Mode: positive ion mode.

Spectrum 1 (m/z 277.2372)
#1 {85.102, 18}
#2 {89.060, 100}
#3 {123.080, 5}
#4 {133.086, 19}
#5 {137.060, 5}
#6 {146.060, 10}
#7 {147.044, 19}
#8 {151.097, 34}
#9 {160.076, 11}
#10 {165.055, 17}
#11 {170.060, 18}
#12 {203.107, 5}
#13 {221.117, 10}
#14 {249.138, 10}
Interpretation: Assigned ions: 151.097 C6H15O4+, 85.102 C6H13+. Tentatively 2-[2-(2-nonoxyethoxy)ethoxy]ethanol, CCCCCCCCCOCCOCCOCCO (C15H32O4, [M+H]+). Class: Organooxygen compounds. Estimated probability 0.58. Eluted at 10.0 min.
Chance of each structure for C15H32O4 [M+H]+: 58% 2-[2-(2-nonoxyethoxy)ethoxy]ethanol, CCCCCCCCCOCCOCCOCCO | 42% none of these

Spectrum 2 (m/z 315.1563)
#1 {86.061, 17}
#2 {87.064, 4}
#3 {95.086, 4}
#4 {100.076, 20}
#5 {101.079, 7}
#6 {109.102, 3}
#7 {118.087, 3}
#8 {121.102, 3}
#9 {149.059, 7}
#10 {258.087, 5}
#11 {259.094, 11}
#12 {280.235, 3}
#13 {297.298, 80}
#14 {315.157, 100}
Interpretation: Precursor loses C4H8 to 259.094. Composition C17H24NaO4+; not identified further. Another ion of the same compound would help confirm this. Eluted at 10.0 min.

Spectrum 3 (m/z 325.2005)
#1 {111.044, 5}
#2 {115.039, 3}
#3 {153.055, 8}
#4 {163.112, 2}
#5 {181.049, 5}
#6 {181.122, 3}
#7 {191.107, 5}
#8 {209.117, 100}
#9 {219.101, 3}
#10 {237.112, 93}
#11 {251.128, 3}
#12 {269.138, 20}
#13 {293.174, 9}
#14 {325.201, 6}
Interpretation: Precursor loses C4H8 to 269.138. Likely formula C18H28O5 ([M+H]+, ion C18H29O5+). Estimated probability 0.84. Eluted at 10.0 min.

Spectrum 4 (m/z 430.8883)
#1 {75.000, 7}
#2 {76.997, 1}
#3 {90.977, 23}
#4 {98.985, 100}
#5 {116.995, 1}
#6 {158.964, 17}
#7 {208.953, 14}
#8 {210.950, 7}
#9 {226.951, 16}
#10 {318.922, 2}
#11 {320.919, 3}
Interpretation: Reads as inorganic or metal-containing ion. Estimated probability 0.80. Eluted at 10.0 min.

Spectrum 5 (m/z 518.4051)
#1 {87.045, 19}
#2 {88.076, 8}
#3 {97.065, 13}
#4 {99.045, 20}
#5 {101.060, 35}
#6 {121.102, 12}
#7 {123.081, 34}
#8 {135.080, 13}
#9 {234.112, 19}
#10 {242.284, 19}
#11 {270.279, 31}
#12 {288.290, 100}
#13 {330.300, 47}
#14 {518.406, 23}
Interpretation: Tentative composition C28H56NO7+. Another ion of the same compound would help confirm this. Estimated probability 0.76. Eluted at 10.0 min.

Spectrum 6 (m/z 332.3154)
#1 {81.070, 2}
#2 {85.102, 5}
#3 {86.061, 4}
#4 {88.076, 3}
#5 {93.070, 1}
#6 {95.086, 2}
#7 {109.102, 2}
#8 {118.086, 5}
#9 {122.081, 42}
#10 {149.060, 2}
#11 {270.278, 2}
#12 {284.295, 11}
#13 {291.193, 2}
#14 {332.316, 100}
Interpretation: Fragment formulas: 122.081 C4H12NO3+, 118.086 C5H12NO2+, 88.076 C4H10NO+, 86.061 C4H8NO+, 85.102 C6H13+, 81.070 C6H9+. Likely formula C19H41NO3 ([M+H]+, ion C19H42NO3+). Estimated probability 0.77. Eluted at 10.1 min.
Chance of each structure for C19H41NO3 [M+H]+: 19% CCCCCCCCCCCCCCC[N+]([O-])(CCO)CCO (in silico) | 81% none of these

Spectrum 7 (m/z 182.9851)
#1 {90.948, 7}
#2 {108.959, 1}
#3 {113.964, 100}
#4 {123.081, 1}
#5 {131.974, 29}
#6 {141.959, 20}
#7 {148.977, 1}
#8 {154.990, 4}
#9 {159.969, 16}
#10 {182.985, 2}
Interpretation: Reads as inorganic or metal-containing ion. Estimated probability 0.80. Eluted at 10.1 min.

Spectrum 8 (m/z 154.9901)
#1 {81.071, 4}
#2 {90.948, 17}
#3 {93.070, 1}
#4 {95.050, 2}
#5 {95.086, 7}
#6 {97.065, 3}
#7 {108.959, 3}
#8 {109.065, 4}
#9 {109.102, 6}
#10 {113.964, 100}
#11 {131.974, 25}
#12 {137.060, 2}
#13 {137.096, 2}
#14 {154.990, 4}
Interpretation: Likely iron adduct ion: FeC4H7N2O+. Estimated probability 0.92. Eluted at 10.1 min.

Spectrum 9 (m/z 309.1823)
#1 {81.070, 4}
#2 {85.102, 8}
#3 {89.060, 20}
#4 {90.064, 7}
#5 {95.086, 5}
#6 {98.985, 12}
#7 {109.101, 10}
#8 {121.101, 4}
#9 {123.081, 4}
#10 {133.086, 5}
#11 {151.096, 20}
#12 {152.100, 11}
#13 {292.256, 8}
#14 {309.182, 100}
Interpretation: Small ions: 133.086 C6H13O3+, 123.081 C8H11O+, 121.101 C9H13+, 109.101 C8H13+, 95.086 C7H11+, 89.060 C4H9O2+, 85.102 C6H13+, 81.070 C6H9+. Candidate ion formulas, none certain: C14H30O5P+, score 0.45. Eluted at 10.2 min.

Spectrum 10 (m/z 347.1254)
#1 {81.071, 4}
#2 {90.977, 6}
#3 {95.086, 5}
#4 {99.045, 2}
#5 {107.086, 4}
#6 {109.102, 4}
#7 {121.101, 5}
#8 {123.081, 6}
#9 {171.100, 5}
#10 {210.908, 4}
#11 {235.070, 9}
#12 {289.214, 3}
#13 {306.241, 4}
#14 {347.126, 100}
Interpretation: Likely formula C20H20O4 ([M+Na]+, ion C20H20NaO4+). Another ion of the same compound would help confirm this. Estimated probability 0.87. Eluted at 10.2 min.

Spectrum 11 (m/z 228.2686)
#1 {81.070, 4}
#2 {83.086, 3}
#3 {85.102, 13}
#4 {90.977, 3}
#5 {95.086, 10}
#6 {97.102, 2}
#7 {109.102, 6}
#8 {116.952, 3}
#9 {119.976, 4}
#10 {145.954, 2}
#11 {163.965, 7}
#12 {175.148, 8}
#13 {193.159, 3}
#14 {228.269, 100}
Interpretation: Tentative composition C15H34N+. This spectrum alone may not be enough to confirm it. Eluted at 10.2 min.

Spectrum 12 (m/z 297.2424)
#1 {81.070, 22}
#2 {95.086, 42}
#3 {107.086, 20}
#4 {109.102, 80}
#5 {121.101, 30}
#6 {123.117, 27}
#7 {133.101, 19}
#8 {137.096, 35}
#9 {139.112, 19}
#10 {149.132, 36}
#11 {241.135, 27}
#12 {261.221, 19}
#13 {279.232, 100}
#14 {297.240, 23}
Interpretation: Precursor loses H2O to 279.232. Composition C18H33O3+; not identified further. Estimated probability 1.00. Eluted at 10.2 min.

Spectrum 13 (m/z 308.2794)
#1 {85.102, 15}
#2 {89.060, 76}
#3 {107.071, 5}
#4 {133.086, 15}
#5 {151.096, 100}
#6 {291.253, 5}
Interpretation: Main product ions: 151.096 C6H15O4+, 107.071 C4H11O3+, 85.102 C6H13+. Tentatively 2-[2-(2-decoxyethoxy)ethoxy]ethanol, CCCCCCCCCCOCCOCCOCCO or a related isomer (C16H34O4, [M+NH4]+). Class: Organooxygen compounds. Estimated probability 0.56. Eluted at 10.3 min.
Chance of each structure for C16H34O4 [M+NH4]+: 56% 2-[2-(2-decoxyethoxy)ethoxy]ethanol, CCCCCCCCCCOCCOCCOCCO | 11% 2-[2-[2-(8-methylnonoxy)ethoxy]ethoxy]ethanol, CC(C)CCCCCCCOCCOCCOCCO | 33% none of these

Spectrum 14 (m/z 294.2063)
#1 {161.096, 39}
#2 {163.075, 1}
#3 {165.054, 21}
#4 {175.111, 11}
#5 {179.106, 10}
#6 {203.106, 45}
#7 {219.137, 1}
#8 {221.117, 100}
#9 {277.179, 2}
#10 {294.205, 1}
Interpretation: Composition C17H28NO3+; not identified further. Another ion of the same compound would help confirm this. Eluted at 10.3 min.

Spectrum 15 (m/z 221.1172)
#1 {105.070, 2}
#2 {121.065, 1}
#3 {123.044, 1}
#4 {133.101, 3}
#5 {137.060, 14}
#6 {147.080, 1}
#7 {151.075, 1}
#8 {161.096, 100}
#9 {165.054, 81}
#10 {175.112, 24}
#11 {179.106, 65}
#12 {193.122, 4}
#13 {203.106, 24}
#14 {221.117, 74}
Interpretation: Precursor loses H2O to 203.106, C2H2O to 179.106, C4H8 to 165.054, C2H4O2 to 161.096. Main product ions: 203.106 C13H15O2+, 179.106 C11H15O2+, 165.054 C9H9O3+, 161.096 C11H13O+. Likely formula C13H16O3 ([M+H]+, ion C13H17O3+). Estimated probability 0.82. Eluted at 10.3 min.
Chance of each structure for C13H16O3 [M+H]+: 29% CC(=O)C=CC12OC1(C)C=CC(=O)C2(C)C | 5% 7-tert-butyl-1-oxaspiro[4.5]deca-6,9-diene-2,8-dione, CC(C)(C)C1=CC2(C=CC1=O)CCC(=O)O2 | 66% none of these

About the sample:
Acquired on: Q Exactive
Study design: Environmental metabolomics of seawater dissolved organic matter and sea spray aerosol collected during a spring dinoflagellate red tide at a coastal pier. Samples were taken on successive days to follow changes over the bloom.
Method: positive mode
Run type: blank
Study: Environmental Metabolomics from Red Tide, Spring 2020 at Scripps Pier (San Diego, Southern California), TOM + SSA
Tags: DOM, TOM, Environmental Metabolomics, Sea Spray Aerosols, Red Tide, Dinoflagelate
